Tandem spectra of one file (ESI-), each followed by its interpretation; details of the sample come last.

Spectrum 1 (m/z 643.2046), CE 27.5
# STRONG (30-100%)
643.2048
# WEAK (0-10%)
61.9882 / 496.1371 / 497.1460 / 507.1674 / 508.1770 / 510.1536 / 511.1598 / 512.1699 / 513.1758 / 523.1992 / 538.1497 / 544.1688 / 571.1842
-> Best ion formula, uncertain: C33H31N4O10-.
Fragment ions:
  496.1371 = C24H22N3O9-
  497.1460 = C26H25O10-
  510.1536 = C25H24N3O9-
  511.1598 = C25H25N3O9-•
  512.1699 = C25H26N3O9-
  513.1758 = C25H27N3O9-•
  538.1497 = C26H24N3O10-
  571.1842 = C30H27N4O8-
  643.2048 = C33H31N4O10- precursor

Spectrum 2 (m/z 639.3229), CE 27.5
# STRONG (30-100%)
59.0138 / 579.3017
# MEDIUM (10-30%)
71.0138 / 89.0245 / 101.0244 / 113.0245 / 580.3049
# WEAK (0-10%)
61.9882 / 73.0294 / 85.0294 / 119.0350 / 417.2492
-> The ion is C29H51O15-.

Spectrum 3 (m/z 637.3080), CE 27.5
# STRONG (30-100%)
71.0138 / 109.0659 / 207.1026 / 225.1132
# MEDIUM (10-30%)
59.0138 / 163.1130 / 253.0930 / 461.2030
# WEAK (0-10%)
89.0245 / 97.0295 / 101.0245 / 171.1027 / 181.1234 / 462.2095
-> C29H49O15-; most likely C29H50O15 as [M-H]-. No structure assigned.
Fragment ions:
  59.0138 = C2H3O2-
  71.0138 = C3H3O2-
  89.0245 = C3H5O3-
  97.0295 = C5H5O2-
  101.0245 = C4H5O3-
  109.0659 = C7H9O-
  163.1130 = C11H15O-
  171.1027 = C9H15O3-
  181.1234 = C11H17O2-
  207.1026 = C12H15O3-
  225.1132 = C12H17O4-
  253.0930 = C9H17O8-
  461.2030 = C21H33O11-

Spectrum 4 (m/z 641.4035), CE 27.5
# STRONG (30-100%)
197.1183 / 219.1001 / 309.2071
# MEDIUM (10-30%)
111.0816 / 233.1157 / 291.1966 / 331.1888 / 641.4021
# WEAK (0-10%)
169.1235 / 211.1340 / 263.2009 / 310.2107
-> Fragments with one fitting formula: 111.0816 C7H11O-.

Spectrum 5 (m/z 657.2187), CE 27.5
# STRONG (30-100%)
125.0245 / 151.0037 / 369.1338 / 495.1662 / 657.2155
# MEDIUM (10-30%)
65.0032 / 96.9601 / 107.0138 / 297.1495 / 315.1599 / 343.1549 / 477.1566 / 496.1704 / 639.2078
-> Precursor loses C6H10O5 to 495.1662, C6H12O6 to 477.1566. Fragments with one fitting formula: 125.0245 C6H5O3-.

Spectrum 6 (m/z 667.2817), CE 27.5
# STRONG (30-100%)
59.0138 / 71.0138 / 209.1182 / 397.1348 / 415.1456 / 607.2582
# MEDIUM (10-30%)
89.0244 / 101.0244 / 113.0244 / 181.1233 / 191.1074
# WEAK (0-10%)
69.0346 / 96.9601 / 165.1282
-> Fragments with one fitting formula: 113.0244 C5H5O3-, 101.0244 C4H5O3-, 89.0244 C3H5O3-, 71.0138 C3H3O2-, 69.0346 C4H5O-, 59.0138 C2H3O2-.

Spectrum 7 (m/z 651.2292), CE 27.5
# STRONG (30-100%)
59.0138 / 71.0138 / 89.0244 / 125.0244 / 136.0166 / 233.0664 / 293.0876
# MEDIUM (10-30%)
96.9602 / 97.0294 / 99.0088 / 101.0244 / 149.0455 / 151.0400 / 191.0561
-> [M-H]- of C31H40O15; a weak lead is COc1cc(C2OCC3C(c4ccc(OC5OC(COC6OCC(O)(CO)C6O)C(O)C(O)C5O)c(OC)c4)OCC23)ccc1O or something close to it.
Chance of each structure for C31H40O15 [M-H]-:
  COc1cc(C2OCC3C(c4ccc(OC5OC(COC6OCC(O)(CO)C6O)C(O)C(O)C5O)c(OC)c4)OCC23)ccc1O: 56%
  other: 44%
Fragment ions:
  59.0138 = C2H3O2-
  71.0138 = C3H3O2-
  89.0244 = C3H5O3-
  97.0294 = C5H5O2-
  99.0088 = C4H3O3-
  101.0244 = C4H5O3-
  125.0244 = C6H5O3-
  136.0166 = C7H4O3-•
  149.0455 = C5H9O5-
  151.0400 = C8H7O3-
  191.0561 = C7H11O6-

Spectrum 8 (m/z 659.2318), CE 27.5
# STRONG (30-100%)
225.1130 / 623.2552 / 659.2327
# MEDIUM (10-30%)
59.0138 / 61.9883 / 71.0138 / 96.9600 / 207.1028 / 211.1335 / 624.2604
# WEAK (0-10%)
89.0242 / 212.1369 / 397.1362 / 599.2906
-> Fragments with one fitting formula: 89.0242 C3H5O3-, 71.0138 C3H3O2-, 59.0138 C2H3O2-.

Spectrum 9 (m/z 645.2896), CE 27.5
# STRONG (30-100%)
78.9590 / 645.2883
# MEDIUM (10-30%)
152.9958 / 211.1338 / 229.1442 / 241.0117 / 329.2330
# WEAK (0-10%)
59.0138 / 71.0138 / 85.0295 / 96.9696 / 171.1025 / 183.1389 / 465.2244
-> Fragments with one fitting formula: 85.0295 C4H5O2-, 71.0138 C3H3O2-, 59.0138 C2H3O2-.

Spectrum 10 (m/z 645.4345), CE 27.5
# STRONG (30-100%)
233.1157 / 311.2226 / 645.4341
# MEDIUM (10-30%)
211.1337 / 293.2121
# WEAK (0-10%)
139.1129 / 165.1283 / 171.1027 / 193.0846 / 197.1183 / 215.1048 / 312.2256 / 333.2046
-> Fragments with one fitting formula: 171.1027 C9H15O3-, 139.1129 C9H15O-.

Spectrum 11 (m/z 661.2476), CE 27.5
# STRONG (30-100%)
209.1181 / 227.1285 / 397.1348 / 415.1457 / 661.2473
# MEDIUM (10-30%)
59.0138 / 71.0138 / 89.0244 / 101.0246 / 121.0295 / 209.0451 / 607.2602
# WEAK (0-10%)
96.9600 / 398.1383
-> Fragments with one fitting formula: 121.0295 C7H5O2-, 101.0246 C4H5O3-, 89.0244 C3H5O3-, 71.0138 C3H3O2-, 59.0138 C2H3O2-.

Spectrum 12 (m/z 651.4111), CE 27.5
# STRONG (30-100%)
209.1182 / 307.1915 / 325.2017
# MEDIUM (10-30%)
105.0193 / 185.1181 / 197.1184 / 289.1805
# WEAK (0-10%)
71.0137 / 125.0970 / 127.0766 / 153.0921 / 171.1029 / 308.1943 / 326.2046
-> The ion is C36H59O10-.
Fragment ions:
  71.0137 = C3H3O2-
  105.0193 = C3H5O4-
  125.0970 = C8H13O-
  127.0766 = C7H11O2-
  153.0921 = C9H13O2-
  171.1029 = C9H15O3-
  185.1181 = C10H17O3-
  197.1184 = C11H17O3-
  209.1182 = C12H17O3-
  307.1915 = C18H27O4-

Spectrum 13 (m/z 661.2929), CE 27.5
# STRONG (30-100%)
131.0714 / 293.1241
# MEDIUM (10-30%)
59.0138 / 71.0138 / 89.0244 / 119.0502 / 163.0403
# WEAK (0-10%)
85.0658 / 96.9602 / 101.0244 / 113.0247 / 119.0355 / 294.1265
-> Fragments with one fitting formula: 131.0714 C6H11O3-, 119.0502 C8H7O-, 101.0244 C4H5O3-, 89.0244 C3H5O3-, 85.0658 C5H9O-, 71.0138 C3H3O2-, 59.0138 C2H3O2-.

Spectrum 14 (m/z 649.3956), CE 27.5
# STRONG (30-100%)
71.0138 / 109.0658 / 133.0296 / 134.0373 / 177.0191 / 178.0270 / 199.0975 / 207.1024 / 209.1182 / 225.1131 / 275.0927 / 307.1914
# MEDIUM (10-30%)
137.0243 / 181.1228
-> Best ion formula, uncertain: C36H57O10-.
Fragment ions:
  71.0138 = C3H3O2-
  109.0658 = C7H9O-
  133.0296 = C8H5O2-
  134.0373 = C8H6O2-•
  137.0243 = C7H5O3-
  177.0191 = C9H5O4-
  178.0270 = C9H6O4-•
  199.0975 = C10H15O4-
  207.1024 = C12H15O3-
  209.1182 = C12H17O3-
  225.1131 = C12H17O4-
  275.0927 = C15H15O5-
  307.1914 = C18H27O4-

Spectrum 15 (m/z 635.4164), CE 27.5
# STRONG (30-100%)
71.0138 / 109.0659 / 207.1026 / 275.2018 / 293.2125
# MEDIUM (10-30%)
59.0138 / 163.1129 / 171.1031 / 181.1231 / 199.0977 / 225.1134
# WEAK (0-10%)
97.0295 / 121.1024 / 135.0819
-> Best ion formula, uncertain: C36H59O9-.
Fragment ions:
  59.0138 = C2H3O2-
  71.0138 = C3H3O2-
  97.0295 = C5H5O2-
  109.0659 = C7H9O-
  121.1024 = C9H13-
  135.0819 = C9H11O-
  163.1129 = C11H15O-
  171.1031 = C9H15O3-
  181.1231 = C11H17O2-
  199.0977 = C10H15O4-
  207.1026 = C12H15O3-
  225.1134 = C12H17O4-
  275.2018 = C18H27O2-
  293.2125 = C18H29O3-

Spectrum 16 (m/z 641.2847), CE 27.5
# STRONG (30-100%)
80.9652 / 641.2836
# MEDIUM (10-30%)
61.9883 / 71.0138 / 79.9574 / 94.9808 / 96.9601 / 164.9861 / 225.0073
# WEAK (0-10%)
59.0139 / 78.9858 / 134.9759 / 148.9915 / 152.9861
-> Fragments with one fitting formula: 71.0138 C3H3O2-, 59.0139 C2H3O2-.

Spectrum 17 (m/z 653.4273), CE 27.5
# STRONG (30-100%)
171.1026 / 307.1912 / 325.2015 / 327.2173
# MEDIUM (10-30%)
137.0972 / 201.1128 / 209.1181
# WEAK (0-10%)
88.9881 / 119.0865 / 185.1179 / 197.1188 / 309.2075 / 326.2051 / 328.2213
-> Best ion formula, uncertain: C36H61O10-.

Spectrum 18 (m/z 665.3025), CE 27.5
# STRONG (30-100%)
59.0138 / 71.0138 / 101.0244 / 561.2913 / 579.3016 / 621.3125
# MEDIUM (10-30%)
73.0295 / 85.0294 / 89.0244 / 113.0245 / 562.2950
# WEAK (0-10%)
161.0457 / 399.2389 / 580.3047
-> C30H49O16-; most likely C30H50O16 as [M-H]-. No structure assigned.
Fragment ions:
  59.0138 = C2H3O2-
  71.0138 = C3H3O2-
  73.0295 = C3H5O2-
  85.0294 = C4H5O2-
  89.0244 = C3H5O3-
  101.0244 = C4H5O3-
  113.0245 = C5H5O3-
  161.0457 = C6H9O5-
  399.2389 = C21H35O7-

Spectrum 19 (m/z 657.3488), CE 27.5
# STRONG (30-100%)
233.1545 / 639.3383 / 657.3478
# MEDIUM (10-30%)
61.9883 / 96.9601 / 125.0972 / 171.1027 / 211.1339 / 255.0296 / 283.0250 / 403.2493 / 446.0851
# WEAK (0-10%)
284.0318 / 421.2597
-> Best ion formula, uncertain: C33H53O13-.
Fragment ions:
  125.0972 = C8H13O-
  171.1027 = C9H15O3-
  211.1339 = C12H19O3-
  233.1545 = C15H21O2-
  403.2493 = C24H35O5-
  421.2597 = C24H37O6-
  657.3478 = C33H53O13- precursor

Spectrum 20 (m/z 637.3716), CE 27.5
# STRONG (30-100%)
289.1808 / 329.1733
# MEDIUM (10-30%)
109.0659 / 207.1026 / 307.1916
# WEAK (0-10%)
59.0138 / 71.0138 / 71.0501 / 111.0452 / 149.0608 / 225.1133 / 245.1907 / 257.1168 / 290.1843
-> Fragments with one fitting formula: 111.0452 C6H7O2-, 109.0659 C7H9O-, 71.0138 C3H3O2-.

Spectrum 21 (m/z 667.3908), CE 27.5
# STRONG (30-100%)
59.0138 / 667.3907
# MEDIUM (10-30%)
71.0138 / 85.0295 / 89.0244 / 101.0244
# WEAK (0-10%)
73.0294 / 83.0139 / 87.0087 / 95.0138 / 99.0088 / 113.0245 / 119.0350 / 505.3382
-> Best ion formula, uncertain: C32H59O14-.
Fragment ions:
  59.0138 = C2H3O2-
  71.0138 = C3H3O2-
  73.0294 = C3H5O2-
  83.0139 = C4H3O2-
  85.0295 = C4H5O2-
  87.0087 = C3H3O3-
  89.0244 = C3H5O3-
  95.0138 = C5H3O2-
  99.0088 = C4H3O3-
  101.0244 = C4H5O3-
  113.0245 = C5H5O3-
  119.0350 = C4H7O4-
  505.3382 = C26H49O9-
  667.3907 = C32H59O14- precursor

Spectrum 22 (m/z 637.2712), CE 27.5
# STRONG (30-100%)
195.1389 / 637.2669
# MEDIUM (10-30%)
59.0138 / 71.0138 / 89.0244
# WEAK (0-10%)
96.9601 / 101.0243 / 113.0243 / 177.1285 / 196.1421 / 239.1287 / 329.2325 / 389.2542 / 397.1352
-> Fragments with one fitting formula: 101.0243 C4H5O3-, 89.0244 C3H5O3-, 71.0138 C3H3O2-, 59.0138 C2H3O2-.

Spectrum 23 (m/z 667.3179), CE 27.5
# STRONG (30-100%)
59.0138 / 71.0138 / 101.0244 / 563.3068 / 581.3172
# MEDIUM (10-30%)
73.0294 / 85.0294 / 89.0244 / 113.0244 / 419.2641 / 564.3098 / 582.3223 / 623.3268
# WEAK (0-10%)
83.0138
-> Best ion formula, uncertain: C30H51O16-.
Fragment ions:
  59.0138 = C2H3O2-
  71.0138 = C3H3O2-
  73.0294 = C3H5O2-
  83.0138 = C4H3O2-
  85.0294 = C4H5O2-
  89.0244 = C3H5O3-
  101.0244 = C4H5O3-
  113.0244 = C5H5O3-

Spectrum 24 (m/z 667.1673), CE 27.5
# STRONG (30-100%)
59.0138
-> Fragments with one fitting formula: 59.0138 C2H3O2-. Ranked ion formulas (unconfirmed): C33H31O15- 0.85. Top candidate: [M-H]- of C33H32O15.

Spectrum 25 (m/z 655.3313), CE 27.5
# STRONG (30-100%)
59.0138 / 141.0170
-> Fragments with one fitting formula: 59.0138 C2H3O2-.

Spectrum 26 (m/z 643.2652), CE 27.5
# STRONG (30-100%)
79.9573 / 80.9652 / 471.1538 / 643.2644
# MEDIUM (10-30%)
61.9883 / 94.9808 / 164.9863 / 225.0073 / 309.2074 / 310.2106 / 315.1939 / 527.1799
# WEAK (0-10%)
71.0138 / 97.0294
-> Fragments with one fitting formula: 97.0294 C5H5O2-, 71.0138 C3H3O2-.

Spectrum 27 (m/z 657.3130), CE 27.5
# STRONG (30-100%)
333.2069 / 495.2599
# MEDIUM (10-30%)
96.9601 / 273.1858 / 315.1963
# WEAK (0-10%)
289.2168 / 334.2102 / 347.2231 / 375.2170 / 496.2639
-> C32H49O14-; most likely C32H50O14 as [M-H]-. No structure assigned.

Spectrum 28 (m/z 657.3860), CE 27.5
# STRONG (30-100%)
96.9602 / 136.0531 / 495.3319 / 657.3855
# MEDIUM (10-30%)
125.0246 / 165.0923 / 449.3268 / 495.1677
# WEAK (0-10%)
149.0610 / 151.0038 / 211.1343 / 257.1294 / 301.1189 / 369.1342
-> Best ion formula, uncertain: C34H57O12-.

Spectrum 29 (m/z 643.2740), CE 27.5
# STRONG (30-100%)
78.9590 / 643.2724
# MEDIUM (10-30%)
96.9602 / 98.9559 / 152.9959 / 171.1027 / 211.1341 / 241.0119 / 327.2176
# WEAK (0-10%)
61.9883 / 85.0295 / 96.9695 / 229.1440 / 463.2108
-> Precursor loses C6H12O6 to 463.2108. Fragments with one fitting formula: 85.0295 C4H5O2-.

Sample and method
Organism listed for the study: Boehmeria nivea
Acquired on: Q Exactive
Study: Reference metabolome of Boehmeria nivea, several tissues, redundant spectra removed
